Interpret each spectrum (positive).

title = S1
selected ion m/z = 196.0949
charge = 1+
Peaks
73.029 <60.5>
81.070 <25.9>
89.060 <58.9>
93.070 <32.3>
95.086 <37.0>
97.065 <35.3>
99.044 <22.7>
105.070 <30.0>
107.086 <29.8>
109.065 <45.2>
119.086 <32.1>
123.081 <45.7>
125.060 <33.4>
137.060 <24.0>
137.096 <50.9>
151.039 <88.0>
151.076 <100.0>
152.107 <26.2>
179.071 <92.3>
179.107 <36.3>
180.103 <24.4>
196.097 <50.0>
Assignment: C10H14NO3+; most likely C10H13NO3 as [M+H]+. No structure assigned. RT 2.3 min.
Peaks: 73.029 C3H5O2+; 81.070 C6H9+; 89.060 C4H9O2+; 93.070 C7H9+; 95.086 C7H11+; 97.065 C6H9O+ loss of C4H5NO2; 99.044 C5H7O2+ loss of C5H7NO; 105.070 C8H9+ loss of C2H5NO3; 107.086 C8H11+ loss of C2H3NO3; 109.065 C7H9O+ loss of C3H5NO2; 119.086 C9H11+ loss of CH3NO3; 123.081 C8H11O+ loss of C2H3NO2; 125.060 C7H9O2+ loss of C3H5NO; 137.060 C8H9O2+ loss of C2H5NO; 137.096 C9H13O+ loss of CHNO2; 151.039 C8H7O3+ loss of C2H7N; 151.076 C9H11O2+ loss of CH3NO; 152.107 C9H14NO+ loss of CO2; 179.071 C10H11O3+ loss of NH3; 196.097 C10H14NO3+ (precursor)

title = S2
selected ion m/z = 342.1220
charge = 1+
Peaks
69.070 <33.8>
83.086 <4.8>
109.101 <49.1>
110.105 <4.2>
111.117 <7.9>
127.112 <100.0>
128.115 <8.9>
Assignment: C12H24NO8S+; most likely C12H20O8S as [M+NH4]+. No structure assigned. Another ion of the same compound would help confirm this. RT 2.4 min.
Peaks: 69.070 C5H9+; 83.086 C6H11+; 109.101 C8H13+; 111.117 C8H15+; 127.112 C8H15O+

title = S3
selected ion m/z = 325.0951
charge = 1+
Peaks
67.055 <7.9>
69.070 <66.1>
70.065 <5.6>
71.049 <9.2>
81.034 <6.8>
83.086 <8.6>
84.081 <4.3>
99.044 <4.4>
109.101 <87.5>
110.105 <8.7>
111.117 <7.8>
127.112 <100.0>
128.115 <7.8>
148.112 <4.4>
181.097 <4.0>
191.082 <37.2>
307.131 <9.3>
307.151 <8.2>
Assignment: Ranked ion formulas (unconfirmed): C15H18ClN2O4+ (82% of fragment height). Low-mass fragments fit 127.112 C8H15O+, 111.117 C8H15+, 109.101 C8H13+, 83.086 C6H11+, 81.034 C5H5O+, 71.049 C4H7O+, 70.065 C4H8N+, 69.070 C5H9+, 67.055 C5H7+. RT 2.4 min.

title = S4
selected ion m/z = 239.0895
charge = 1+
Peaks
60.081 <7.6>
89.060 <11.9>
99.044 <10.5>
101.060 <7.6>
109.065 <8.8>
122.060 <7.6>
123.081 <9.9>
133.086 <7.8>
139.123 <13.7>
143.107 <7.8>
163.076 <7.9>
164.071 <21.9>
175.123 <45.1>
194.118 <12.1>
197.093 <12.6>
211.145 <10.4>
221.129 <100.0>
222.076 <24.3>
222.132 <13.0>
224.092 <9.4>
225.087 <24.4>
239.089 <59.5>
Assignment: Tentative composition C10H16NaO5+. Another ion of the same compound would help confirm this. Much of the strong signal is not assigned to this ion. RT 2.4 min.

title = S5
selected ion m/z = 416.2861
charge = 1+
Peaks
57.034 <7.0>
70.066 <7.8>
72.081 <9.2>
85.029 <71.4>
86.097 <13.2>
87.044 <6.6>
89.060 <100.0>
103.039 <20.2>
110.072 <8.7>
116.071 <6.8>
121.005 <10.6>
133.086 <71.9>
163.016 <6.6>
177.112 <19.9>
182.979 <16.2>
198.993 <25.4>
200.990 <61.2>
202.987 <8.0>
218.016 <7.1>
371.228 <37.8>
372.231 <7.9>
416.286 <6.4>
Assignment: C18H42NO9+; most likely C18H38O9 as [M+NH4]+. No structure assigned. Likely class: Organooxygen compounds. A better scan would help confirm this. RT 2.4 min.
Peaks: 57.034 C3H5O+; 85.029 C4H5O2+; 87.044 C4H7O2+; 89.060 C4H9O2+; 103.039 C4H7O3+; 133.086 C6H13O3+; 177.112 C8H17O4+; 371.228 C16H35O9+ loss of C2H7N; 416.286 C18H42NO9+ (precursor)
Chance of each structure for C18H38O9 [M+NH4]+: 3,6,9,12,15,18,21,24-octaoxahexacosan-1-ol, CCOCCOCCOCCOCCOCCOCCOCCOCCO 0.30; none of these 0.70

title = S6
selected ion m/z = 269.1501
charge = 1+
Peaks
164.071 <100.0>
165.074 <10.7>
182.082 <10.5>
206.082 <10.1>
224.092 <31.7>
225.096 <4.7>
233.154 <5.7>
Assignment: C13H21N2O4+; most likely C13H17NO4 as [M+NH4]+. No structure assigned. RT 2.4 min.
Peaks: 164.071 C9H10NO2+; 182.082 C9H12NO3+ loss of C4H9NO; 206.082 C11H12NO3+ loss of C2H9NO; 224.092 C11H14NO4+ loss of C2H7N

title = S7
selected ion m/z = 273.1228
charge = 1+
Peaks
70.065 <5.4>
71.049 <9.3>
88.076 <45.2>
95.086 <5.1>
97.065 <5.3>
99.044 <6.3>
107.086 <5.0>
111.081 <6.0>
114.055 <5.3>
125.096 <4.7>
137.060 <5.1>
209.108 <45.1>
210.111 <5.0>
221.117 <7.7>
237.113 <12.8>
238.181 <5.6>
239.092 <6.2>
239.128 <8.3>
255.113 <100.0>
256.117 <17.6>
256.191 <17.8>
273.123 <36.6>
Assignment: C15H17N2O3+; most likely C15H16N2O3 as [M+H]+. No structure assigned. A better scan would help confirm this. RT 2.5 min.
Peaks: 70.065 C4H8N+; 71.049 C4H7O+; 88.076 C4H10NO+; 95.086 C7H11+; 97.065 C6H9O+; 99.044 C5H7O2+; 107.086 C8H11+; 111.081 C7H11O+; 114.055 C5H8NO2+; 125.096 C8H13O+; 137.060 C8H9O2+; 209.108 C14H13N2+ loss of CH2O2 + H2O; 255.113 C15H15N2O2+ loss of H2O; 273.123 C15H17N2O3+ (precursor)

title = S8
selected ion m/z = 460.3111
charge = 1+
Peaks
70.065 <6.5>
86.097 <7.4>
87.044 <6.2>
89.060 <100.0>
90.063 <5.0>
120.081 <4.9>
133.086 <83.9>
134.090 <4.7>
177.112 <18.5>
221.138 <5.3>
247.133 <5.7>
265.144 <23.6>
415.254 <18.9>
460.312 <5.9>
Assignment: Tentatively PEG-10EO, CCOCCOCCOCCOCCOCCOCCOCCOCCOCCO (C20H42O10, [M+NH4]+). Likely class: Organooxygen compounds. RT 2.5 min.
Peaks: 87.044 C4H7O2+; 89.060 C4H9O2+; 133.086 C6H13O3+; 177.112 C8H17O4+; 221.138 C10H21O5+; 247.133 C15H19O3+; 415.254 C18H39O10+ loss of C2H7N; 460.312 C20H46NO10+ (precursor)
Chance of each structure for C20H42O10 [M+NH4]+: PEG-10EO, CCOCCOCCOCCOCCOCCOCCOCCOCCOCCO 0.52; none of these 0.48

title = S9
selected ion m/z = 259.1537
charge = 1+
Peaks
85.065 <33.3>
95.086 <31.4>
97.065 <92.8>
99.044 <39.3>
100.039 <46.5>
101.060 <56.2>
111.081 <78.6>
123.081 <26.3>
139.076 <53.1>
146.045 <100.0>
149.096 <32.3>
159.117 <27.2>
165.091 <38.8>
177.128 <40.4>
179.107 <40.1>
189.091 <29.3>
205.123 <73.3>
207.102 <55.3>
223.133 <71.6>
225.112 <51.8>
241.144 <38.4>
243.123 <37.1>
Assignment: Ion formula C13H23O5+; adduct and structure open. RT 2.4 min.
Peaks: 85.065 C5H9O+; 95.086 C7H11+; 97.065 C6H9O+; 99.044 C5H7O2+; 101.060 C5H9O2+; 111.081 C7H11O+; 123.081 C8H11O+; 139.076 C8H11O2+; 149.096 C10H13O+; 159.117 C12H15+; 165.091 C10H13O2+ loss of C3H10O3; 177.128 C12H17O+ loss of CH6O4; 179.107 C11H15O2+ loss of C2H8O3; 189.091 C12H13O2+ loss of CH10O3; 205.123 C13H17O2+ loss of 3 H2O; 207.102 C12H15O3+ loss of CH8O2; 223.133 C13H19O3+ loss of 2 H2O; 225.112 C12H17O4+ loss of CH6O; 241.144 C13H21O4+ loss of H2O; 243.123 C12H19O5+ loss of CH4

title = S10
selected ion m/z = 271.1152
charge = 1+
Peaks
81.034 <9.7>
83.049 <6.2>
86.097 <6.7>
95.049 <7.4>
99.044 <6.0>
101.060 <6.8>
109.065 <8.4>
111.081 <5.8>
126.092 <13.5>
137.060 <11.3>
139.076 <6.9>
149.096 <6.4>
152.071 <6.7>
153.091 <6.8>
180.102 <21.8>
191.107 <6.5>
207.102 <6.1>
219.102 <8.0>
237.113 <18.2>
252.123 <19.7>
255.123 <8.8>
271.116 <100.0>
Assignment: Low-mass fragments fit 152.071 C8H10NO2+, 126.092 C7H12NO+, 111.081 C7H11O+, 109.065 C7H9O+, 101.060 C5H9O2+, 99.044 C5H7O2+, 95.049 C6H7O+, 86.097 C5H12N+, 83.049 C5H7O+, 81.034 C5H5O+. Often a marker: 86.097 (leucine or isoleucine immonium); isomers are possible. RT 2.5 min.

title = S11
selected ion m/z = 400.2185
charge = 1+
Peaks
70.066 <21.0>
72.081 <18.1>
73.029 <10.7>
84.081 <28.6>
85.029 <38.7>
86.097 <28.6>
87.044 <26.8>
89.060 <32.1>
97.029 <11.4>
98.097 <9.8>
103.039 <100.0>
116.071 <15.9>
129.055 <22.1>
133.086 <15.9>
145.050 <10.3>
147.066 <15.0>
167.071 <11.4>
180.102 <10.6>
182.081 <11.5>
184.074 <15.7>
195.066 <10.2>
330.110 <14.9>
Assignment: Tentative composition C16H34NO10+. RT 2.4 min.
Peaks: 73.029 C3H5O2+; 85.029 C4H5O2+; 87.044 C4H7O2+; 89.060 C4H9O2+; 97.029 C5H5O2+; 103.039 C4H7O3+; 129.055 C6H9O3+; 133.086 C6H13O3+; 145.050 C6H9O4+; 147.066 C6H11O4+; 167.071 C9H11O3+; 180.102 C10H14NO2+; 182.081 C9H12NO3+; 184.074 C9H12O4+•; 195.066 C10H11O4+

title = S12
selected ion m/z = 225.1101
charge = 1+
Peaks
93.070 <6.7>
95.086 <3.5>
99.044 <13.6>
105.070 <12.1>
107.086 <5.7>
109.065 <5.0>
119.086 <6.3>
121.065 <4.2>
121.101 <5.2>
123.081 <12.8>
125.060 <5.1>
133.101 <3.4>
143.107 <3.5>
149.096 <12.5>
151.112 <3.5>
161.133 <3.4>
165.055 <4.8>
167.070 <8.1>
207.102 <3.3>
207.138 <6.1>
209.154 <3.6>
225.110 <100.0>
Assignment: Tentative composition C10H18NaO4+. This spectrum alone may not be enough to confirm it. RT 2.5 min.
Peaks: 93.070 C7H9+; 95.086 C7H11+; 99.044 C5H7O2+; 105.070 C8H9+; 107.086 C8H11+; 109.065 C7H9O+; 119.086 C9H11+; 121.065 C8H9O+; 121.101 C9H13+; 123.081 C8H11O+; 125.060 C7H9O2+; 133.101 C10H13+ loss of H5NaO4; 143.107 C8H15O2+ loss of C2H3NaO2; 149.096 C10H13O+ loss of H5NaO3; 151.112 C10H15O+ loss of H3NaO3; 225.110 C10H18NaO4+ (precursor)

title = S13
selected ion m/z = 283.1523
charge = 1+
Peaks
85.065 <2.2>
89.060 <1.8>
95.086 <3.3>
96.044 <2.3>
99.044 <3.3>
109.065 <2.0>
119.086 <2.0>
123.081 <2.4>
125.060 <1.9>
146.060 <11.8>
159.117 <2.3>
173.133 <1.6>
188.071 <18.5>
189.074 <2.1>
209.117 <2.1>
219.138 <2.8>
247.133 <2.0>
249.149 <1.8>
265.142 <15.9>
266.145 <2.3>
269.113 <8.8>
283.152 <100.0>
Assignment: Tentative composition C13H24NaO5+. A better scan would help confirm this. RT 2.4 min.

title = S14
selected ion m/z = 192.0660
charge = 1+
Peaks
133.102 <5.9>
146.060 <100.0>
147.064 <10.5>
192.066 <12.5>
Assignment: Tentatively 5-hydroxyindole-3-acetic acid, O=C(O)Cc1c[nH]c2ccc(O)cc12 (C10H9NO3, [M+H]+). Likely class: Indoles and derivatives. RT 2.4 min.
Peaks: 146.060 C9H8NO+ loss of CH2O2; 192.066 C10H10NO3+ (precursor)
Chance of each structure for C10H9NO3 [M+H]+: 5-hydroxyindole-3-acetic acid, O=C(O)Cc1c[nH]c2ccc(O)cc12 0.56; (2-oxo-2,3-dihydro-1H-indol-3-yl)acetic acid, O=C(O)CC1C(O)=Nc2ccccc21 0.07; none of these 0.37

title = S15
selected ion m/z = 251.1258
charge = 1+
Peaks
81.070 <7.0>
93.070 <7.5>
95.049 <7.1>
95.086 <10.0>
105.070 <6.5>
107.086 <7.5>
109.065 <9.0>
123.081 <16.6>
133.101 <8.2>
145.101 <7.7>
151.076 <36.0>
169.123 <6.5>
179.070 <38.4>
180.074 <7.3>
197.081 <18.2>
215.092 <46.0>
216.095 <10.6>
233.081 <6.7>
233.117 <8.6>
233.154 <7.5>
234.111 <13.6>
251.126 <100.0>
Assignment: Ion formula C12H20NaO4+; adduct and structure open. Another ion of the same compound would help confirm this. RT 2.3 min.

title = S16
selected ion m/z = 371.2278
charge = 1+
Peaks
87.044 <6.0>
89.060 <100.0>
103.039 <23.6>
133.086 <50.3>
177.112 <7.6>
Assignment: [M+H]+ of C16H34O9, probably Octaethylene glycol, OCCOCCOCCOCCOCCOCCOCCOCCO. Likely class: Organooxygen compounds. RT 2.4 min.
Peaks: 87.044 C4H7O2+; 89.060 C4H9O2+ (piece *CCOCCO); 103.039 C4H7O3+; 133.086 C6H13O3+ (piece *CCOCCOCCO); 177.112 C8H17O4+ (piece *CCOCCOCCOCCO)
Chance of each structure for C16H34O9 [M+H]+: Octaethylene glycol, OCCOCCOCCOCCOCCOCCOCCOCCO 0.89; none of these 0.11

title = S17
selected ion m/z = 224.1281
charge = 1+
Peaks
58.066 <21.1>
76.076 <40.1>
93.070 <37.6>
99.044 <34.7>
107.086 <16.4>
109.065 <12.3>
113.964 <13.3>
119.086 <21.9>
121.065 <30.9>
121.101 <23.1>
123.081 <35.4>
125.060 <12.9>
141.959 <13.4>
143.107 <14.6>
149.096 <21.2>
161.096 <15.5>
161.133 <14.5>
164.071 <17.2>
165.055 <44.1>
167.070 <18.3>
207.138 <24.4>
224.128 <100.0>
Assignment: Tentative composition C12H18NO3+. RT 2.5 min.
Peaks: 58.066 C3H8N+; 76.076 C3H10NO+; 93.070 C7H9+; 99.044 C5H7O2+; 107.086 C8H11+; 109.065 C7H9O+; 119.086 C9H11+; 121.065 C8H9O+; 121.101 C9H13+; 123.081 C8H11O+; 125.060 C7H9O2+ loss of C5H9NO; 143.107 C8H15O2+ loss of C4H3NO; 149.096 C10H13O+ loss of C2H5NO2; 161.096 C11H13O+ loss of CH5NO2; 164.071 C9H10NO2+ loss of C3H8O; 165.055 C9H9O3+ loss of C3H9N; 167.070 C9H11O3+ loss of C3H7N; 224.128 C12H18NO3+ (precursor)

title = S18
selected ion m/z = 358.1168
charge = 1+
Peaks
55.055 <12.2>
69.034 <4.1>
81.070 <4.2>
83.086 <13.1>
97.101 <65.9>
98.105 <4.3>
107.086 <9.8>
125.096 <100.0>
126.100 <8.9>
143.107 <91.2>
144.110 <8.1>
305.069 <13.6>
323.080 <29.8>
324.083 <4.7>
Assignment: C12H24NO9S+; most likely C12H20O9S as [M+NH4]+. No structure assigned. Another ion of the same compound would help confirm this. RT 2.5 min.
Peaks: 55.055 C4H7+; 69.034 C4H5O+; 81.070 C6H9+; 83.086 C6H11+; 97.101 C7H13+; 107.086 C8H11+; 125.096 C8H13O+; 143.107 C8H15O2+; 305.069 C12H17O7S+ loss of 2 H2O + NH3; 323.080 C12H19O8S+ loss of H2O + NH3

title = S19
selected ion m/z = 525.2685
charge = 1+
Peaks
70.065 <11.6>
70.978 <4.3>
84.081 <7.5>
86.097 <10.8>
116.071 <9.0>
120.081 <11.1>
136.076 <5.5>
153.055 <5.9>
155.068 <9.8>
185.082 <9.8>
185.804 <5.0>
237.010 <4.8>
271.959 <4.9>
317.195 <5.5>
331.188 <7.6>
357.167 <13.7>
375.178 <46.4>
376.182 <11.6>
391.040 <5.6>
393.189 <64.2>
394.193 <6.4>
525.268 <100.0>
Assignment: Low-mass fragments fit 153.055 C8H9O3+, 136.076 C8H10NO+, 120.081 C8H10N+, 116.071 C5H10NO2+, 86.097 C5H12N+, 84.081 C5H10N+, 70.065 C4H8N+. Often a marker: 120.081 (phenylalanine immonium), 86.097 (leucine or isoleucine immonium), 70.065 (proline immonium); isomers are possible. RT 2.4 min.

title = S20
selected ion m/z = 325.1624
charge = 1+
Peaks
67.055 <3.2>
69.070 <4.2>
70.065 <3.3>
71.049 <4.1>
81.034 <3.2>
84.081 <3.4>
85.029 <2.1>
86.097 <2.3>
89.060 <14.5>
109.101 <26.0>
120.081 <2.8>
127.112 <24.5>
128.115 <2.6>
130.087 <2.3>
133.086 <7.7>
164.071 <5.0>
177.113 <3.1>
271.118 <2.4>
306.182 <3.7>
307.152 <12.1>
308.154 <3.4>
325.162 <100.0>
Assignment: Tentative composition C13H21N6O4+. A better scan would help confirm this. RT 2.4 min.
Peaks: 67.055 C5H7+; 69.070 C5H9+; 70.065 C4H8N+; 71.049 C4H7O+; 81.034 C5H5O+; 84.081 C5H10N+; 85.029 C4H5O2+; 86.097 C5H12N+; 89.060 C4H9O2+; 109.101 C8H13+; 120.081 C8H10N+; 127.112 C8H15O+; 130.087 C6H12NO2+; 133.086 C6H13O3+; 164.071 C9H10NO2+; 307.152 C13H19N6O3+ loss of H2O; 325.162 C13H21N6O4+ (precursor)

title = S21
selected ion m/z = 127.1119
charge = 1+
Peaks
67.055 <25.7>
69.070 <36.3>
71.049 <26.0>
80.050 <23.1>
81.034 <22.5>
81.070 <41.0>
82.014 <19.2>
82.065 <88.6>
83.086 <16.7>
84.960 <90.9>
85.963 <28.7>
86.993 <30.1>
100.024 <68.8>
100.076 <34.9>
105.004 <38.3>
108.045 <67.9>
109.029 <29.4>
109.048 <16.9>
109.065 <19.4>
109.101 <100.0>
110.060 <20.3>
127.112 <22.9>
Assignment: Precursor loses H2O to 109.101, C2H6O to 81.070, C4H8 to 71.049. Low-mass fragments fit 109.101 C8H13+, 83.086 C6H11+, 82.065 C5H8N+, 81.070 C6H9+, 71.049 C4H7O+, 69.070 C5H9+, 67.055 C5H7+. RT 2.4 min.

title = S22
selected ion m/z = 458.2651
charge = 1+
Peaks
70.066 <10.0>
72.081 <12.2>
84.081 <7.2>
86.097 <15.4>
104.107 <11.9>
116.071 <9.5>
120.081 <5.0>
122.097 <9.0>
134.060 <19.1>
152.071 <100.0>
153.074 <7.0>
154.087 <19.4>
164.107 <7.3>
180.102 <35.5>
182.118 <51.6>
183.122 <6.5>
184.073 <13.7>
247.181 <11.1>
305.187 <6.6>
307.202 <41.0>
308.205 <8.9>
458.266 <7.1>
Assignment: Tentative composition C25H36N3O5+. RT 2.5 min.
Peaks: 70.066 C4H8N+; 72.081 C4H10N+; 84.081 C5H10N+; 86.097 C5H12N+; 104.107 C5H14NO+; 116.071 C5H10NO2+; 120.081 C8H10N+; 122.097 C8H12N+; 134.060 C8H8NO+; 152.071 C8H10NO2+; 154.087 C8H12NO2+; 164.107 C10H14NO+; 180.102 C10H14NO2+; 182.118 C10H16NO2+; 184.073 C9H12O4+•; 247.181 C15H23N2O+; 305.187 C17H25N2O3+; 307.202 C17H27N2O3+; 458.266 C25H36N3O5+ (precursor)

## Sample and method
Organism or sample type: Homo sapiens
Instrument: Q Exactive
Study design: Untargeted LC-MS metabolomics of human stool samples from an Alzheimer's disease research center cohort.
Material: stool
Data set: U19 Stanford ADRC Samples
Repository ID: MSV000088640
